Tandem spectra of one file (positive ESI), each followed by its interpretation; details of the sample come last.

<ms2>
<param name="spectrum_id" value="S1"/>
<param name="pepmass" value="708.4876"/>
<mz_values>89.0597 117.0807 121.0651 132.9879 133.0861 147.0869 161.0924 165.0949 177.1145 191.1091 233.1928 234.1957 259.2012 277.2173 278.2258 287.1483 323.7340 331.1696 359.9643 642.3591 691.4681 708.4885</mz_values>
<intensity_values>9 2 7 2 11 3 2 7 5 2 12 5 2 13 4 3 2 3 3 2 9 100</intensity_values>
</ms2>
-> Ion formula C36H70NO12+; adduct and structure open. This scan alone may not settle the call. tR 7.5 min.
Assigned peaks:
  89.0597 C4H9O2+
  121.0651 C8H9O+
  287.1483 C14H23O6+
  331.1696 C23H23O2+
  708.4885 C36H70NO12+ precursor

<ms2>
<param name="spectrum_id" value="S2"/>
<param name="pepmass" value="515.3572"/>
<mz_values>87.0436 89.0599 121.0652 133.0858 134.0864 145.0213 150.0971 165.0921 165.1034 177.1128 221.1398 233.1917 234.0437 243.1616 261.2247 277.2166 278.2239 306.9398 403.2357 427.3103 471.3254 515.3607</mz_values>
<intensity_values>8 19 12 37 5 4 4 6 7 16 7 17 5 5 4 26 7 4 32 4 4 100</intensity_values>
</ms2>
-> Ion formula probably C28H51O8+. tR 7.6 min.
Assigned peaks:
  87.0436 C4H7O2+
  121.0652 C8H9O+
  471.3254 C26H47O7+
  515.3607 C28H51O8+ precursor
Candidates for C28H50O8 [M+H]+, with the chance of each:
  0.37 CC(C)(C)CC(C)(C)c1ccc(OCCOCCOCCOCCOCCOCCOCCO)cc1
  0.12 CCCCCCCCc1ccc(OCCOCCOCCOCCOCCOCCOCCO)cc1
  0.51 other

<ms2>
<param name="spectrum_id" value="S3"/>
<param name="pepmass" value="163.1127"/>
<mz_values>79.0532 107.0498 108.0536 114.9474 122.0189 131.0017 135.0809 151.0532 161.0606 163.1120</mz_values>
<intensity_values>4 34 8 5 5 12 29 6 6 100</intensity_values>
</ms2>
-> Ion formula C11H15O+; adduct and structure open. This scan alone may not settle the call. tR 4.2 min.
Assigned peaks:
  79.0532 C6H7+
  107.0498 C7H7O+
  135.0809 C9H11O+
  163.1120 C11H15O+ precursor
Candidates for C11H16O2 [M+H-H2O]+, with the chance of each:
  0.16 1-(4-ethoxyphenyl)propan-1-ol, CCOc1ccc(C(O)CC)cc1
  0.84 other

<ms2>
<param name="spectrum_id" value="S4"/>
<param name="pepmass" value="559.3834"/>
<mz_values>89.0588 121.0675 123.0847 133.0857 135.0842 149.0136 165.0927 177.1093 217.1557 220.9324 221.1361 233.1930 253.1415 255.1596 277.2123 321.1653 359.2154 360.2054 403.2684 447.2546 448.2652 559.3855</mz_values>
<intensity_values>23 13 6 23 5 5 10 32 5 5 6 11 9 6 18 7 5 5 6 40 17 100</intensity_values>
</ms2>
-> Ion formula probably C30H55O9+. tR 7.6 min.

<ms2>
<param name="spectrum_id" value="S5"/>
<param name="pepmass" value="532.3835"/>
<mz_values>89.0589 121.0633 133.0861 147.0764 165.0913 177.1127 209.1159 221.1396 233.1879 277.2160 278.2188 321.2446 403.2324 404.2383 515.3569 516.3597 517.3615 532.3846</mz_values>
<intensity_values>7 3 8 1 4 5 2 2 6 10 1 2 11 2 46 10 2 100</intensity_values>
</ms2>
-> Likely CC(C)(C)CC(C)(C)c1ccc(OCCOCCOCCOCCOCCOCCOCCO)cc1 (C28H50O8, [M+NH4]+). Likely class: Benzene and substituted derivatives. tR 7.6 min.
Assigned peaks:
  121.0633 C8H9O+
  403.2324 C20H35O8+
  515.3569 C28H51O8+
  532.3846 C28H54NO8+ precursor
Candidates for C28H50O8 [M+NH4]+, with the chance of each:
  0.76 CC(C)(C)CC(C)(C)c1ccc(OCCOCCOCCOCCOCCOCCOCCO)cc1
  0.04 CCCCCC(C)(C)c1ccc(OCCOCCOCCOCCOCCOCCOCCO)cc1
  0.20 other

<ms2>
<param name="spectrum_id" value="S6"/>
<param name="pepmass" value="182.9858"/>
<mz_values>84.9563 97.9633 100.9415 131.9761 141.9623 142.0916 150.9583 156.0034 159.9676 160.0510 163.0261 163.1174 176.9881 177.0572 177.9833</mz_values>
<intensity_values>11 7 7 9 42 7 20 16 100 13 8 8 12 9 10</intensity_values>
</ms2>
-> Reads as inorganic or metal-containing ion. tR 2.7 min.

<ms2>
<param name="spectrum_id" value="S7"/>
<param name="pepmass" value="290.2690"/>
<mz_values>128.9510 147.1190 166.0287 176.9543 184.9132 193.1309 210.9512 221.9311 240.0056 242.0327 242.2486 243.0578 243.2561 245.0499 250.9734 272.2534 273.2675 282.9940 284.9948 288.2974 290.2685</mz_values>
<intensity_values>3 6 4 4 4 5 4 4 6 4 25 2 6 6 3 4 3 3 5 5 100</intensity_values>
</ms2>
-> Ion formula C16H36NO3+; adduct and structure open. This scan alone may not settle the call. tR 5.4 min.

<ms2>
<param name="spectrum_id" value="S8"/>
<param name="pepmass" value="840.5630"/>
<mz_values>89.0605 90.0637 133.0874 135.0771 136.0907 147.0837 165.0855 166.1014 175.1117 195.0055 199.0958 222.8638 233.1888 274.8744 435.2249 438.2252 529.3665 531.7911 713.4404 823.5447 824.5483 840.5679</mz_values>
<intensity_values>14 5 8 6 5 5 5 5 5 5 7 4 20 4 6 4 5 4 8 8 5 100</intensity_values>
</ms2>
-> Ion formula C42H82NO15+; adduct and structure open. This scan alone may not settle the call. tR 7.7 min.
Assigned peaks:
  89.0605 C4H9O2+
  175.1117 C12H15O+
  199.0958 C10H15O4+
  438.2252 C26H32NO5+
  529.3665 C29H53O8+
  823.5447 C42H79O15+
  840.5679 C42H82NO15+ precursor

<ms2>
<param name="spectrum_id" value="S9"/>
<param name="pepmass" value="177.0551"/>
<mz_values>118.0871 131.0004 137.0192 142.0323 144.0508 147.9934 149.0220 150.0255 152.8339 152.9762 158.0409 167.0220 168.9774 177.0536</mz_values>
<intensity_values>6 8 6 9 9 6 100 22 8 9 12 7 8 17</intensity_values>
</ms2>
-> Ion formula C10H9O3+; adduct and structure open. This scan alone may not settle the call. tR 5.0 min.
Assigned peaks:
  149.0220 C8H5O3+
  177.0536 C10H9O3+ precursor
Candidates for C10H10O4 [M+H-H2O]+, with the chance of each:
  0.32 Monoethyl phthalate, CCOC(=O)c1ccccc1C(=O)O
  0.68 other

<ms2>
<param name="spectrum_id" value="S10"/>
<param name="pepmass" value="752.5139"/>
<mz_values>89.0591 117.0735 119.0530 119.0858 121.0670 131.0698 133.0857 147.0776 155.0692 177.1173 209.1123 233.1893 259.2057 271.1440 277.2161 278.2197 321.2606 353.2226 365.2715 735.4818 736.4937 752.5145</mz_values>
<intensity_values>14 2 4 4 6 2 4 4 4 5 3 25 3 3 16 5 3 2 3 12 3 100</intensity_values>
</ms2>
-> Ion formula probably C38H74NO13+. tR 7.5 min.
Assigned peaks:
  89.0591 C4H9O2+
  119.0858 C9H11+
  131.0698 C6H11O3+
  155.0692 C8H11O3+
  259.2057 C18H27O+
  321.2606 C17H37O5+
  353.2226 C27H29+
  735.4818 C38H71O13+
  752.5145 C38H74NO13+ precursor

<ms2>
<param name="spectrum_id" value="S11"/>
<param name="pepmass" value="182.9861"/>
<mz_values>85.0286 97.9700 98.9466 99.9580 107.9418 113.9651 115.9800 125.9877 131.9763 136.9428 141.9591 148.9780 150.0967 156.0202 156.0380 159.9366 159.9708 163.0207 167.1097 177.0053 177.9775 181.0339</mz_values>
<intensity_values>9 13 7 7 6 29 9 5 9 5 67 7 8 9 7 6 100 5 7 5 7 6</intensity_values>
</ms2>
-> Reads as inorganic or metal-containing ion. tR 0.8 min.

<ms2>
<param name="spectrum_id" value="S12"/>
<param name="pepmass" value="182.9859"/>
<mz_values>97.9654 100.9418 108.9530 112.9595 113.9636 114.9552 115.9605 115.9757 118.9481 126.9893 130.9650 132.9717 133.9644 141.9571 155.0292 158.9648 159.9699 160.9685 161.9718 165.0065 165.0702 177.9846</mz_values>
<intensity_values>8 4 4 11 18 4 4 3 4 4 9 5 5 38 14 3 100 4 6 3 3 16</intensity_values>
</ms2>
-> Reads as inorganic or metal-containing ion. tR 0.4 min.

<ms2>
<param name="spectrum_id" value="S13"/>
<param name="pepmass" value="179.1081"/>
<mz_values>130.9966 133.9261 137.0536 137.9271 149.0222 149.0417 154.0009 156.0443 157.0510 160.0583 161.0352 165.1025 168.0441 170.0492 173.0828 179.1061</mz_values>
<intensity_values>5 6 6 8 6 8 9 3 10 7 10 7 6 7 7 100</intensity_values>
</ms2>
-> Ion formula probably C11H15O2+. This scan alone may not settle the call. tR 5.2 min.

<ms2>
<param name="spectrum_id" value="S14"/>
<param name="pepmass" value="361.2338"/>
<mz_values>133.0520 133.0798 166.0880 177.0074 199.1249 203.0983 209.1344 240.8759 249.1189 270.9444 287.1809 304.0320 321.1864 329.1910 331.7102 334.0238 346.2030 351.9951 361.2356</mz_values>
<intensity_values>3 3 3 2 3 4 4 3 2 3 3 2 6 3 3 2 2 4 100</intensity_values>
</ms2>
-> Ion formula probably C20H34NaO4+. This scan alone may not settle the call. tR 7.7 min.

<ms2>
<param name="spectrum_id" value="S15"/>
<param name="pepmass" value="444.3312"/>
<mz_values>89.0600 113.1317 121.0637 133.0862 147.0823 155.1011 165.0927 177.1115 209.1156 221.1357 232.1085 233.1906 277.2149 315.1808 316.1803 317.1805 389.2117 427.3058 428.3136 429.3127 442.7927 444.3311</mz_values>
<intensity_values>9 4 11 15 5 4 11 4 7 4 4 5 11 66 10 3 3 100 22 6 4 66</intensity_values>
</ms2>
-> Likely CC(C)(C)CC(C)(C)c1ccc(OCCOCCOCCOCCOCCO)cc1 (C24H42O6, [M+NH4]+). Likely class: Benzene and substituted derivatives. tR 7.6 min.
Assigned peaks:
  113.1317 C8H17+
  121.0637 C8H9O+
  209.1156 C12H17O3+
  315.1808 C16H27O6+
  427.3058 C24H43O6+
  444.3311 C24H46NO6+ precursor
Candidates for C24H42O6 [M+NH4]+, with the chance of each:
  0.73 CC(C)(C)CC(C)(C)c1ccc(OCCOCCOCCOCCOCCO)cc1
  0.05 CCCCCC(C)(C)c1ccc(OCCOCCOCCOCCOCCO)cc1
  0.22 other

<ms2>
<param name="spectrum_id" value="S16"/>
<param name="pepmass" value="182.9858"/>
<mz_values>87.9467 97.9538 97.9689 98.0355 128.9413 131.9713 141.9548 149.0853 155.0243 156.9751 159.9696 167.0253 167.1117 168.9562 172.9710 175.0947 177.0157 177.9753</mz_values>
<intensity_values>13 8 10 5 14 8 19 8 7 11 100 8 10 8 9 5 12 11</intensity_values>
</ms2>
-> Reads as inorganic or metal-containing ion. This scan alone may not settle the call. tR 1.9 min.

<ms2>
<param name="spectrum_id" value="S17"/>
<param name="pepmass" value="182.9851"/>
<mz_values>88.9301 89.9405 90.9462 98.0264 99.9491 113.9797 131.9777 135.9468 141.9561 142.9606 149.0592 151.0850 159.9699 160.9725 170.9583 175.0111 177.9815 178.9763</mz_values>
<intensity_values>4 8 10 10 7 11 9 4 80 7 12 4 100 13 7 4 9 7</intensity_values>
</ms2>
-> Reads as inorganic or metal-containing ion. tR 1.4 min.

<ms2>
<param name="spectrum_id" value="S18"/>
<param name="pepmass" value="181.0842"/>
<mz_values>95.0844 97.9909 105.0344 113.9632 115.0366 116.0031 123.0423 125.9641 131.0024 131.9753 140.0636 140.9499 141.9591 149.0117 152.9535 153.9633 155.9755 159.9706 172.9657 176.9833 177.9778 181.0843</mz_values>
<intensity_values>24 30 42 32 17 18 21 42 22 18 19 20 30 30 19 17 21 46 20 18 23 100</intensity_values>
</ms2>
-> Reads as inorganic or metal-containing ion. This scan alone may not settle the call. tR 0.3 min.

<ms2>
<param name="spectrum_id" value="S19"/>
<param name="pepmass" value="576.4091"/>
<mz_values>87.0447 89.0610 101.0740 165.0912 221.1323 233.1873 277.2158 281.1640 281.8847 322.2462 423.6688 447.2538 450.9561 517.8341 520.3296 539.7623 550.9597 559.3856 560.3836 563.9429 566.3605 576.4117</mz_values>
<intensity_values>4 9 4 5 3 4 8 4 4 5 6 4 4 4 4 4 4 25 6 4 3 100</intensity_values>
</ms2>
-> Ion formula probably C30H58NO9+. This scan alone may not settle the call. tR 7.4 min.

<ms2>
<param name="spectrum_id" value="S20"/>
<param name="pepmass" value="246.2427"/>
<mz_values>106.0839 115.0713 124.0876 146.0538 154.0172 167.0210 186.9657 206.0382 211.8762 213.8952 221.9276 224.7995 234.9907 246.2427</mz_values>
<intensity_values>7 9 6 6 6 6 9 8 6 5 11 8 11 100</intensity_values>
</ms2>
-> Ion formula probably C14H32NO2+. This scan alone may not settle the call. tR 4.2 min.

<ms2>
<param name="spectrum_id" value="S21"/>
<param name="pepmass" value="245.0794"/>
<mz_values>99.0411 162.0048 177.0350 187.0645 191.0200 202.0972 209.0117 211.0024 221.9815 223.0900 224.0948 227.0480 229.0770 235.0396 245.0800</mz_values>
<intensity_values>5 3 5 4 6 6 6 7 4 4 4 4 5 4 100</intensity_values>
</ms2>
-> Ion formula probably C12H14NaO4+. Another ion of the same compound would help confirm this. tR 5.0 min.

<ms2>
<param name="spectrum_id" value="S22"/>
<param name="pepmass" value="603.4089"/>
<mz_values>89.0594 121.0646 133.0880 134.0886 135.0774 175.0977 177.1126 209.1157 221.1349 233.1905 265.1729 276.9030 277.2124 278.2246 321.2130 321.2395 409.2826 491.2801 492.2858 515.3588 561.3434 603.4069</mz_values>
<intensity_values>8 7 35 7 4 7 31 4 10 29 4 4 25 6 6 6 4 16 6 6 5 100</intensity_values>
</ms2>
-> Ion formula C32H59O10+; adduct and structure open. This scan alone may not settle the call. tR 7.6 min.

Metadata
MS platform: maXis 4G
Run type: blank
Project: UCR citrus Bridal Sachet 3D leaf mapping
